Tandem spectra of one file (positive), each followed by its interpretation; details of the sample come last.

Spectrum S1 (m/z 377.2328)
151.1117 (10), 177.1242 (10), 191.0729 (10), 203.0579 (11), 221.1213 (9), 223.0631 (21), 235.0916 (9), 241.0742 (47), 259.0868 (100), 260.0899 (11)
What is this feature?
Tentative composition C22H33O5+. Much of the strong signal is not assigned to this ion. RT 25 s.

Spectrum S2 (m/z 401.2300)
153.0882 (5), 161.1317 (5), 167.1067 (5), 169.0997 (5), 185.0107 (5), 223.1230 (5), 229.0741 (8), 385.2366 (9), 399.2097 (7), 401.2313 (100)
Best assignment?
Tentative composition C22H34NaO5+. RT 80 s.

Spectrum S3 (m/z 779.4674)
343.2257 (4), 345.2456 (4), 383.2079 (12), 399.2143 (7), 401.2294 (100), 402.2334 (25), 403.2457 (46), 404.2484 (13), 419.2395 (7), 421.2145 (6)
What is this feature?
Tentative composition C44H68NaO10+. RT 83 s.
Annotated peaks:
m/z 421.2145 C30H29O2+
m/z 419.2395 C22H36NaO6+
m/z 403.2457 C22H36NaO5+
m/z 401.2294 C22H34NaO5+
m/z 399.2143 C22H32NaO5+
m/z 343.2257 C22H31O3+

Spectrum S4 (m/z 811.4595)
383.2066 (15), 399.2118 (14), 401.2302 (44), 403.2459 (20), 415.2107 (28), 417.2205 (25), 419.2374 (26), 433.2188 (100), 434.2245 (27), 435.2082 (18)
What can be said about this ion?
Tentative composition C44H68NaO12+. RT 90 s.
Annotated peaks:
m/z 433.2188 C22H34NaO7+
m/z 417.2205 C31H29O+
m/z 415.2107 C24H31O6+
m/z 403.2459 C24H35O5+
m/z 383.2066 C20H31O7+

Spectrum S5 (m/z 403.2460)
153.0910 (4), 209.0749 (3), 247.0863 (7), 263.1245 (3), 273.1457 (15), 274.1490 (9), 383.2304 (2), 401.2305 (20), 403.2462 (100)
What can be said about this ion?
Ion C22H36NaO5+, likely [M+Na]+ of C22H36O5; structure open. RT 103 s.

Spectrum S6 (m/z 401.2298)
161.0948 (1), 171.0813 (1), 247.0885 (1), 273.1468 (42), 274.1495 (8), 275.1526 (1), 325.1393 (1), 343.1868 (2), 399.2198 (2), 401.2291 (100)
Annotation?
Tentative composition C22H34NaO5+. RT 129 s.

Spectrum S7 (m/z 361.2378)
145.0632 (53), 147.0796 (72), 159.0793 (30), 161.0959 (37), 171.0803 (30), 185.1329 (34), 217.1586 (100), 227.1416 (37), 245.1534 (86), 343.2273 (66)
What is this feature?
Ion C22H33O4+, likely [M+H]+ of C22H32O4; structure open. RT 144 s.
Annotated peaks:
m/z 245.1534 C16H21O2+ (C6H12O2 lost)
m/z 217.1586 C15H21O+ (C7H12O3 lost)
m/z 185.1329 C14H17+ (C8H16O4 lost)
m/z 171.0803 C12H11O+ (C10H22O3 lost)
m/z 161.0959 C11H13O+
m/z 159.0793 C11H11O+
m/z 147.0796 C10H11O+

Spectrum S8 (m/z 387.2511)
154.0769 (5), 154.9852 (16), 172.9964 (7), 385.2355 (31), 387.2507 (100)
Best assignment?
Tentative composition C22H36NaO4+. RT 159 s.

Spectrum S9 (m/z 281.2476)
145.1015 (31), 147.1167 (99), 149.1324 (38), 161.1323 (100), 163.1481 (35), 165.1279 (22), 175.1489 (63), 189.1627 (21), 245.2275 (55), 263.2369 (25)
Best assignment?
Ion C18H33O2+, likely [M+H]+ of C18H32O2; structure open. RT 167 s.
Annotated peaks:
m/z 263.2369 C18H31O+ (H2O lost)
m/z 165.1279 C11H17O+ (C7H16O lost)
m/z 163.1481 C12H19+ (C6H14O2 lost)
m/z 149.1324 C11H17+ (C7H16O2 lost)

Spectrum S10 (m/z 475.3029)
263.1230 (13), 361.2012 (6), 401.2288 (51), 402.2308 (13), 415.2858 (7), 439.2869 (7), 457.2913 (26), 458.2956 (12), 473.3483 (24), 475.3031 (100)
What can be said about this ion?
Tentative composition C26H44NaO6+. RT 188 s.

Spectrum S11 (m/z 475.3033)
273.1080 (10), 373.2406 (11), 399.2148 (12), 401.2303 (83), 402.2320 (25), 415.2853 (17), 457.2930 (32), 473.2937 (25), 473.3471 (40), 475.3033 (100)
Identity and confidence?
Tentative composition C26H44NaO6+. RT 191 s.

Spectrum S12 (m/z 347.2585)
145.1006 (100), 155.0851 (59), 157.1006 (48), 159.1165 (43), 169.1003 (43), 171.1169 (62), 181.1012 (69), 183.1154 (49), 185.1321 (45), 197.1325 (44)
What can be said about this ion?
Composition C22H35O3+; not identified further. RT 202 s.
Annotated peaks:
m/z 185.1321 C14H17+ (C8H18O3 lost)
m/z 181.1012 C14H13+ (C8H22O3 lost)
m/z 171.1169 C13H15+ (C9H20O3 lost)
m/z 169.1003 C13H13+ (C9H22O3 lost)
m/z 159.1165 C12H15+ (C10H20O3 lost)
m/z 157.1006 C12H13+ (C10H22O3 lost)
m/z 155.0851 C12H11+ (C10H24O3 lost)

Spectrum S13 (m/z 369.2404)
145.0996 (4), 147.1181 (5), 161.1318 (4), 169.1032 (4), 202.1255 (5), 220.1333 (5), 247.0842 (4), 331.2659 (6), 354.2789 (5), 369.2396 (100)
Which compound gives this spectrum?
Composition C22H34NaO3+; not identified further. This ion alone may not settle the call. RT 203 s.

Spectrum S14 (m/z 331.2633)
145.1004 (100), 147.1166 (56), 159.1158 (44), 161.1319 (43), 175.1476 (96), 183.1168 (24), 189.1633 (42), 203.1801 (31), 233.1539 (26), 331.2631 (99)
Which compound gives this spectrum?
Ion C22H35O2+, likely [M+H]+ of C22H34O2; structure open. RT 205 s.
Annotated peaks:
m/z 331.2631 C22H35O2+ (precursor)
m/z 233.1539 C15H21O2+ (C7H14 lost)
m/z 189.1633 C14H21+ (C8H14O2 lost)
m/z 175.1476 C13H19+ (C9H16O2 lost)
m/z 161.1319 C12H17+ (C10H18O2 lost)
m/z 159.1158 C12H15+ (C10H20O2 lost)

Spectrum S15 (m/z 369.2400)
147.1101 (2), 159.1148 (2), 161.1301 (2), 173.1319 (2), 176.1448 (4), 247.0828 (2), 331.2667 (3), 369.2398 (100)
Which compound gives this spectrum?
Composition C22H34NaO3+; not identified further. This ion alone may not settle the call. RT 208 s.

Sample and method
MS platform: maXis
Preparation in this study: Chemically synthesized acyl ester mixtures; LC-MS/MS on Bruker maXis HD Q-ToF, Kinetex polar C18 column, water/acetonitrile with 0.1% formic acid gradient, positive mode.
Method: LC-MS/MS, maXis Q-ToF, positive mode
Run type: standard
Material: synthetic acyl ester mixture with fatty acid C22:4
Study: Synthetic mixtures of acyl esters
